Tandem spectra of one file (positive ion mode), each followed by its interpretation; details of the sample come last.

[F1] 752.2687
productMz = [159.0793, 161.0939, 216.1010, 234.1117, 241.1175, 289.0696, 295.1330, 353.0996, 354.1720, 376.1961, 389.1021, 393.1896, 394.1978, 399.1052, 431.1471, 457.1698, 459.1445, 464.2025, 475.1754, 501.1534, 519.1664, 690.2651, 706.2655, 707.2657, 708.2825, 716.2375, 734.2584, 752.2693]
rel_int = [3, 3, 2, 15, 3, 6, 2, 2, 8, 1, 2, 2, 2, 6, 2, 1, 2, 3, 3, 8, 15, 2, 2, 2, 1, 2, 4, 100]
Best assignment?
Mass differences fit H2O to 734.2584, CH2O2 to 706.2655. Tentative formulas, best first: C30H46N3O19+, score 0.10. Eluted at 5.5 min.

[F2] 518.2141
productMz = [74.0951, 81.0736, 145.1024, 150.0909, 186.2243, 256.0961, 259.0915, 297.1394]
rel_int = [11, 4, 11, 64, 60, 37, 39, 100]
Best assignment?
Best ion formula, uncertain: C28H33NNaO7+. A better scan would help confirm this. Eluted at 5.5 min.

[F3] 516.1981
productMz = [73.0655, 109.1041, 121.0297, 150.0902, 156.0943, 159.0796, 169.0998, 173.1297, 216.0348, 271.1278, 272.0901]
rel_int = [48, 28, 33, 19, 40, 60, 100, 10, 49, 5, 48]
ann = ["C4H9O+", "", "", "C9H12NO+", "C12H12+•", "C11H11O+", "", "", "", "", ""]
Best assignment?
Likely formula C28H31NO7 ([M+Na]+, ion C28H31NNaO7+). A better scan would help confirm this. (p = 0.80). Eluted at 5.5 min.

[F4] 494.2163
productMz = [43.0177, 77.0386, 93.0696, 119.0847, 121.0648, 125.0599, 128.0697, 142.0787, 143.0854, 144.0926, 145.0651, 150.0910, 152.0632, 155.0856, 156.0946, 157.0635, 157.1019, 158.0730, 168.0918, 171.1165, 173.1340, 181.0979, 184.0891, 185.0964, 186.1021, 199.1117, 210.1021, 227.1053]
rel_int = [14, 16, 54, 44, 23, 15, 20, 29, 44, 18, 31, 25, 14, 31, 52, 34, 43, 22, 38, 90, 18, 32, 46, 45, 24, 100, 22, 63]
ann = ["C2H3O+", "C6H5+", "C7H9+", "C9H11+", "C8H9O+", "C7H9O2+", "C6H10NO2+", "C11H10+•", "C11H11+", "C11H12+•", "C10H9O+", "C9H12NO+", "", "C12H11+", "", "", "C12H13+", "C11H10O+•", "", "C13H15+", "", "", "C13H12O+•", "C13H13O+", "", "C14H15O+", "", "C15H15O2+"]
What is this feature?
Best ion formula, uncertain: C28H32NO7+. A better scan would help confirm this. (p = 0.89). Eluted at 5.5 min.

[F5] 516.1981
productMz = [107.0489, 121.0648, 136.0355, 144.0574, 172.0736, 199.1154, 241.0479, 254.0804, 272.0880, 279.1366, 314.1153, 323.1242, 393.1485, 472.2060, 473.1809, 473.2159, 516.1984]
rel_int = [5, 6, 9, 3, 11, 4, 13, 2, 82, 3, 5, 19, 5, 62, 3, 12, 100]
ann = ["C7H7O+", "C8H9O+", "", "", "C9H11NNaO+", "", "", "", "C13H15NNaO4+", "", "", "C18H20NaO4+", "", "C27H31NNaO5+ (loss of CO2)", "", "", "precursor"]
Best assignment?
Likely formula C28H31NO7 ([M+Na]+, ion C28H31NNaO7+). (p = 0.82). Eluted at 5.5 min.

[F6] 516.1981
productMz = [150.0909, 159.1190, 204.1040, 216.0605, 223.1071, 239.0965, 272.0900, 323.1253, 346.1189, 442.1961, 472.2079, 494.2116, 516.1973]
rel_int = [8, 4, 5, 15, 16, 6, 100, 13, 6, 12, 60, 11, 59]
ann = ["C9H12NO+", "", "", "", "", "", "", "C18H20NaO4+", "", "", "C27H31NNaO5+ (loss of CO2)", "", "precursor"]
What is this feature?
Likely formula C28H31NO7 ([M+Na]+, ion C28H31NNaO7+). (p = 0.81). Eluted at 5.5 min.

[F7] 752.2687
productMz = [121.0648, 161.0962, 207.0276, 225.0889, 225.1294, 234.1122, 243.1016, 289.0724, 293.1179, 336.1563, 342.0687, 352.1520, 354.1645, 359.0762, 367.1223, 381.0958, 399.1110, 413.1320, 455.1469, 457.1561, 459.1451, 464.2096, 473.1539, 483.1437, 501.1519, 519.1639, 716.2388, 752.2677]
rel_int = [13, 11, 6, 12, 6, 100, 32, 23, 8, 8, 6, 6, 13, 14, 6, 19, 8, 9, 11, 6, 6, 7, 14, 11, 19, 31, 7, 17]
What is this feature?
Tentative formulas, best first: C30H46N3O19+, score 0.09. Eluted at 5.5 min.

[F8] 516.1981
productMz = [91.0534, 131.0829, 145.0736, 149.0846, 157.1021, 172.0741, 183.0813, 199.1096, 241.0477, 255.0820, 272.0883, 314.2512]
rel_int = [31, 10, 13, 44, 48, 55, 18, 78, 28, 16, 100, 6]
ann = ["C7H7+", "", "", "", "C12H13+", "C9H11NNaO+", "C13H11O+", "C12H16NaO+", "", "", "C13H15NNaO4+", ""]
What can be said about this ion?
Likely formula C28H31NO7 ([M+Na]+, ion C28H31NNaO7+). A better scan would help confirm this. (p = 0.80). Eluted at 5.5 min.

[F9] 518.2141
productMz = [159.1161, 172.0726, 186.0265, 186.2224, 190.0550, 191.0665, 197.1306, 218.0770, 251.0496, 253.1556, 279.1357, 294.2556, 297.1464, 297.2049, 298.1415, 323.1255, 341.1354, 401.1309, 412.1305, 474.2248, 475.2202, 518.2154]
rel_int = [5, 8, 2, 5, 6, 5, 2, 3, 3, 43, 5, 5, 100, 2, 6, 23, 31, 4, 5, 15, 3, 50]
ann = ["C12H15+", "C9H11NNaO+", "", "", "", "C9H12NaO3+", "", "", "", "C16H22NaO+", "C17H20NaO2+", "", "", "", "C16H21NNaO3+", "", "C18H22NaO5+", "", "", "C27H33NNaO5+ (loss of CO2)", "", "precursor"]
Identity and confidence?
Best ion formula, uncertain: C28H33NNaO7+. (p = 0.62). Eluted at 5.5 min.

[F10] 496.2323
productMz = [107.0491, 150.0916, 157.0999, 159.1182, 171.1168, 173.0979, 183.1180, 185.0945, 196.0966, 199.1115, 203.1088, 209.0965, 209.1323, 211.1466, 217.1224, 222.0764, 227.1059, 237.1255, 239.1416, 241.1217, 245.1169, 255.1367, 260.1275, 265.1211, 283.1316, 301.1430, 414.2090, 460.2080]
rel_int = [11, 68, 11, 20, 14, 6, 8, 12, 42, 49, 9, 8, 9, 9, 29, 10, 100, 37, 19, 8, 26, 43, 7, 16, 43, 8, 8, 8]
ann = ["C7H7O+", "C9H12NO+", "", "", "C13H15+", "", "C14H15+", "", "C10H14NO3+", "C14H15O+", "", "C15H13O+", "C16H17+", "C16H19+", "C14H17O2+", "C11H12NO4+", "C15H15O2+", "", "C17H19O+", "C16H17O2+", "C15H17O3+", "C17H19O2+", "C15H18NO3+", "C18H17O2+", "C18H19O3+", "C18H21O4+", "", ""]
What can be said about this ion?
Best ion formula, uncertain: C28H34NO7+. (p = 0.76). Eluted at 5.5 min.

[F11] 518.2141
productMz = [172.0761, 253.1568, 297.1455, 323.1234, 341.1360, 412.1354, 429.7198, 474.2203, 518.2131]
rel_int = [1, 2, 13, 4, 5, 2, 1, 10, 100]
ann = ["C11H10NO+", "", "C17H22NaO3+", "C18H20NaO4+", "", "C20H23NNaO7+", "", "", "precursor"]
What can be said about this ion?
Best ion formula, uncertain: C28H33NNaO7+. (p = 0.62). Eluted at 5.5 min.

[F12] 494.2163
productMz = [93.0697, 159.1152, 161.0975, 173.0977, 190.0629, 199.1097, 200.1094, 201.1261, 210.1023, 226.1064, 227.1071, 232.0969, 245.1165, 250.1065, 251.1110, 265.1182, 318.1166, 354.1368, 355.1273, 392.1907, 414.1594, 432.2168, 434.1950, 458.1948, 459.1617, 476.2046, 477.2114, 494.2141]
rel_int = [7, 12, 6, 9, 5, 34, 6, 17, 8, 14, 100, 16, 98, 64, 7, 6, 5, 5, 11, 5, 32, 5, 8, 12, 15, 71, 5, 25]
ann = ["C7H9+", "", "", "", "", "", "", "C14H17O+", "", "C11H16NO4+", "C15H15O2+", "C13H14NO3+", "C15H17O3+", "C13H16NO4+", "", "", "", "", "", "", "", "C27H30NO4+ (loss of CH2O3)", "C26H28NO5+ (loss of C2H4O2)", "C28H28NO5+ (loss of 2 H2O)", "", "C28H30NO6+ (loss of H2O)", "", "precursor"]
Which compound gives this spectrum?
Best ion formula, uncertain: C28H32NO7+. (p = 0.79). Eluted at 5.5 min.

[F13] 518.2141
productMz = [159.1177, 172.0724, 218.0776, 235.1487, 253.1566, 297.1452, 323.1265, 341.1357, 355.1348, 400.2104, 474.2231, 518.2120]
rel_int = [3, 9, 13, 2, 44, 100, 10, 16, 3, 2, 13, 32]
ann = ["", "C9H11NNaO+", "C10H13NNaO3+", "", "C16H22NaO+", "C17H22NaO3+", "", "C18H22NaO5+", "", "", "C27H33NNaO5+ (loss of CO2)", "precursor"]
What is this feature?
Best ion formula, uncertain: C28H33NNaO7+. (p = 0.62). Eluted at 5.5 min.

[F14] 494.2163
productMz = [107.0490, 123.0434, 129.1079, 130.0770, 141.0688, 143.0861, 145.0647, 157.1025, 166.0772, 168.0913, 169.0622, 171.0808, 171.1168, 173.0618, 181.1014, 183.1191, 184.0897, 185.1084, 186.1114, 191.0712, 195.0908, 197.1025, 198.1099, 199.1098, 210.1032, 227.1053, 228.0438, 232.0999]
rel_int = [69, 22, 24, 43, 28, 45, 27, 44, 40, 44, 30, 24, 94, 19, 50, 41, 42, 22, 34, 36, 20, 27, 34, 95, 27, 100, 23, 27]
ann = ["C7H7O+", "C7H7O2+", "", "C10H10+•", "C11H9+", "C11H11+", "C10H9O+", "", "C13H10+•", "", "", "C12H11O+", "C13H15+", "", "C14H13+", "", "", "", "C9H16NO3+", "C11H11O3+", "", "C7H17O6+", "", "", "C15H14O+•", "C15H15O2+", "", ""]
What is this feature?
Best ion formula, uncertain: C28H32NO7+. A better scan would help confirm this. (p = 0.89). Eluted at 5.5 min.

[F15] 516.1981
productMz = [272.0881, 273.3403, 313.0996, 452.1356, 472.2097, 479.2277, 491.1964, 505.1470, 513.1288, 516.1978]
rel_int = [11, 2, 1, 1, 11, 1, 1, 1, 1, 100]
ann = ["C13H15NNaO4+", "", "C25H13+", "", "C27H31NNaO5+ (loss of CO2)", "", "", "", "", "precursor"]
Annotation?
Best ion formula, uncertain: C28H31NNaO7+. (p = 0.58). Eluted at 5.5 min.

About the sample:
Species: Penicillium atrosanguineum
Acquired on: 6545 Q-TOF LC/MS
Preparation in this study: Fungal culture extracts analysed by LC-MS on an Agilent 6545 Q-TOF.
Title: Phoenicin switch: Penicillium atrosanguineum on various growth media
